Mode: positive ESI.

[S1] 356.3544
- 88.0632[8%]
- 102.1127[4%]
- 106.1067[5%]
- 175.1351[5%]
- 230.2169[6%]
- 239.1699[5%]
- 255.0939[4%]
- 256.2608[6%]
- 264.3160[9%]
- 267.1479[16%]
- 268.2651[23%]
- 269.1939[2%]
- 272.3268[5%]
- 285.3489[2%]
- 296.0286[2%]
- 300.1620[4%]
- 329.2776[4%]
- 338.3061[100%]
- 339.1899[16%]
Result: Tentative composition C22H46NO2+. Some main peaks are unassigned, so the spectrum may be mixed. tR 14.1 min.

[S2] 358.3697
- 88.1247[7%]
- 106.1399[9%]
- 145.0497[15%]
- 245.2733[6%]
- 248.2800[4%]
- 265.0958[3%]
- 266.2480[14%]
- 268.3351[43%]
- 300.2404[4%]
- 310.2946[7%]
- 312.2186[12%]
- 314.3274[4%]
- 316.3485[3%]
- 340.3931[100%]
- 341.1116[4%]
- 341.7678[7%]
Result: Tentative composition C22H48NO2+. tR 14.2 min.

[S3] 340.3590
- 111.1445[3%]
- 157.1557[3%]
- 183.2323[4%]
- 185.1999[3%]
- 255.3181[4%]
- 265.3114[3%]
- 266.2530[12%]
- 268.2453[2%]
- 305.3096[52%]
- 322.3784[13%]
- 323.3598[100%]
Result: Tentative composition C22H46NO+. Another ion of the same compound would help confirm this. Some main peaks are unassigned, so the spectrum may be mixed. tR 14.2 min.

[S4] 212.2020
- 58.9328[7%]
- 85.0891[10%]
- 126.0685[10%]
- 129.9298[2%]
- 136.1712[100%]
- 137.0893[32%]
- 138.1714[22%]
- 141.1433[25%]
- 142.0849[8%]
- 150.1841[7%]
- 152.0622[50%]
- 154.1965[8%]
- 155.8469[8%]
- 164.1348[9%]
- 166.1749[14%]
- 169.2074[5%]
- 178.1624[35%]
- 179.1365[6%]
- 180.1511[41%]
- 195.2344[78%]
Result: Tentative composition C13H26NO+. Some main peaks are unassigned, so the spectrum may be mixed. tR 14.2 min.

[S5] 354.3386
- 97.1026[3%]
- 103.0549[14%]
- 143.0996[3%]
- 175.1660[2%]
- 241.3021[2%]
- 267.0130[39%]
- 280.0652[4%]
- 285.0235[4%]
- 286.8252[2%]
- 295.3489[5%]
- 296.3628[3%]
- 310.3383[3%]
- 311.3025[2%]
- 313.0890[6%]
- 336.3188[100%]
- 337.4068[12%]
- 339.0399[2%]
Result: Tentative composition C22H44NO2+. Some main peaks are unassigned, so the spectrum may be mixed. tR 14.3 min.

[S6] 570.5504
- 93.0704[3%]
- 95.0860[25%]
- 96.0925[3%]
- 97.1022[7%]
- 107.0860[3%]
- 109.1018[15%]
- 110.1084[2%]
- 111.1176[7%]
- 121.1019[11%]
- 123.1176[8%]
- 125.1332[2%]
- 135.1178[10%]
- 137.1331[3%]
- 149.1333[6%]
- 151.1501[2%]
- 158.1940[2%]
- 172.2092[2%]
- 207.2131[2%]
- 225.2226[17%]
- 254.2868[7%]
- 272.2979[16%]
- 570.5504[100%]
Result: Small ions: 149.1333 C11H17+, 137.1331 C10H17+, 135.1178 C10H15+, 125.1332 C9H17+, 123.1176 C9H15+, 121.1019 C9H13+, 111.1176 C8H15+, 109.1018 C8H13+, 107.0860 C8H11+, 97.1022 C7H13+, 95.0860 C7H11+, 93.0704 C7H9+. tR 14.4 min.

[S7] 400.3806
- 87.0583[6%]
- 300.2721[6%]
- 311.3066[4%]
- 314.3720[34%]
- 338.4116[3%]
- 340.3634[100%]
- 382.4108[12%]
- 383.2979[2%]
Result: Tentative composition C24H50NO3+. A better scan would help confirm this. Some main peaks are unassigned, so the spectrum may be mixed. tR 14.4 min.

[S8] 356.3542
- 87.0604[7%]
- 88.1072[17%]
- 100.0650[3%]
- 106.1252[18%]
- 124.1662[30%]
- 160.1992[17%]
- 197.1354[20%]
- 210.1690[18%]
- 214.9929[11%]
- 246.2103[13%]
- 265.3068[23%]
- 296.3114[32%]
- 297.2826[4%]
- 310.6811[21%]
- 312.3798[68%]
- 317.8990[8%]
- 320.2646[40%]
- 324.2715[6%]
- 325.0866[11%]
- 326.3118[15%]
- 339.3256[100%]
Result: The ion is C22H46NO2+. Some main peaks are unassigned, so the spectrum may be mixed. tR 14.4 min.

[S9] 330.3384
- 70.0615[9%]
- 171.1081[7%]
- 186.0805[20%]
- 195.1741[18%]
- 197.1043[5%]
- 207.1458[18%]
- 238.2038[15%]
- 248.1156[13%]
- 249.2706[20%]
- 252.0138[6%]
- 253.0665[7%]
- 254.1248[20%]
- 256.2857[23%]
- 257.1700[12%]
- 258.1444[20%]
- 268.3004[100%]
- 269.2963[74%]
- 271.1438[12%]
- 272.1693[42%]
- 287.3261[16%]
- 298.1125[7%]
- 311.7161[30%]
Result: The ion is C20H44NO2+. Some main peaks are unassigned, so the spectrum may be mixed. tR 14.5 min.

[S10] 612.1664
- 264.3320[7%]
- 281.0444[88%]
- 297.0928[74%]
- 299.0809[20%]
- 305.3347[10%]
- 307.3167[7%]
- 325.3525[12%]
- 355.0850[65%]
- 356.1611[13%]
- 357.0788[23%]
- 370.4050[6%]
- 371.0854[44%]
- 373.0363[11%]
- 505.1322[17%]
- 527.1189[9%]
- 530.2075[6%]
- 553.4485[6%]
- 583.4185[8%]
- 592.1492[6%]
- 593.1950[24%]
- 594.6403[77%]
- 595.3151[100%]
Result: Reads as siloxane background ion. A better scan would help confirm this. (p = 0.93). tR 14.5 min.

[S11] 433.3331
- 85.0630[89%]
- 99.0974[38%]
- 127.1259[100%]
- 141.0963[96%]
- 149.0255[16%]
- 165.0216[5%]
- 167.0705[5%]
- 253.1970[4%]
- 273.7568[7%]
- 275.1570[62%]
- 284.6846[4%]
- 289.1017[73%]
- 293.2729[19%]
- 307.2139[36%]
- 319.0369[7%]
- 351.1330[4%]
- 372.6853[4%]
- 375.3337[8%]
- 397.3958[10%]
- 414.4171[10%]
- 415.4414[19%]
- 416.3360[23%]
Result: Tentative composition C27H45O4+. A better scan would help confirm this. Some main peaks are unassigned, so the spectrum may be mixed. tR 14.6 min.

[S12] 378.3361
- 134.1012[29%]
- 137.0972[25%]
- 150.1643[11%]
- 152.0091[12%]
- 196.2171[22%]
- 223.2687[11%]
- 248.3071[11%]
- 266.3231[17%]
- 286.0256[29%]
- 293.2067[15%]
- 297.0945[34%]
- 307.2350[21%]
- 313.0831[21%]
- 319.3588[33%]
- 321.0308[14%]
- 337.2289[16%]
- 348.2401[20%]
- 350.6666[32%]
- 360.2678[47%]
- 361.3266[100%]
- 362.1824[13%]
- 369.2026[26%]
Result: Tentative composition C22H45NNaO2+. Another ion of the same compound would help confirm this. Some main peaks are unassigned, so the spectrum may be mixed. tR 14.6 min.

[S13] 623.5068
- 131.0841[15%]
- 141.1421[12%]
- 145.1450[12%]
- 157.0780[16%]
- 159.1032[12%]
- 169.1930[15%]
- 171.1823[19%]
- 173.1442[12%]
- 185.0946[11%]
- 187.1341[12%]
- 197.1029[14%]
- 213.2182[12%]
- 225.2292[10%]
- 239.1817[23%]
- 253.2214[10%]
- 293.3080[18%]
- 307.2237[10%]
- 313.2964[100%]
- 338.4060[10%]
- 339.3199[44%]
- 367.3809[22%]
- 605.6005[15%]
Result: The ion is C41H67O4+. A better scan would help confirm this. Some main peaks are unassigned, so the spectrum may be mixed. tR 14.6 min.

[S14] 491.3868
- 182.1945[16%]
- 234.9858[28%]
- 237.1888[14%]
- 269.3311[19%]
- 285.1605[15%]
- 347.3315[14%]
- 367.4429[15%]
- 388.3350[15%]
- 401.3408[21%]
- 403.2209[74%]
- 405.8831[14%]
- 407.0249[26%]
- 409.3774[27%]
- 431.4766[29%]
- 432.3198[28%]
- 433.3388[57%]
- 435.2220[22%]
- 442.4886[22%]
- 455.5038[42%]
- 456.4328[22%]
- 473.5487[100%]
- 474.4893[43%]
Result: Tentative composition C29H51N2O4+. A better scan would help confirm this. Some main peaks are unassigned, so the spectrum may be mixed. tR 14.6 min.

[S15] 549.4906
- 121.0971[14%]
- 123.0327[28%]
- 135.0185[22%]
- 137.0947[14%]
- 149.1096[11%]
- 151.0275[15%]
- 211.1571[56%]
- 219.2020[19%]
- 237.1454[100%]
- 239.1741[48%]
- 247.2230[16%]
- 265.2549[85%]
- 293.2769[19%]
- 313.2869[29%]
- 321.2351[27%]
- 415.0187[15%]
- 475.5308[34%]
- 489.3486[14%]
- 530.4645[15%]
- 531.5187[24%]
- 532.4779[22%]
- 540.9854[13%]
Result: Tentative composition C35H65O4+. Some main peaks are unassigned, so the spectrum may be mixed. tR 14.7 min.

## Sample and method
Organism or sample type: Homo sapiens
Mass spectrometer: LTQ Orbitrap Velos
Sample metadata: time: 48 h; strain: HEK293T; treatment: viral protein NSP9 plasmid; material: cells
Project: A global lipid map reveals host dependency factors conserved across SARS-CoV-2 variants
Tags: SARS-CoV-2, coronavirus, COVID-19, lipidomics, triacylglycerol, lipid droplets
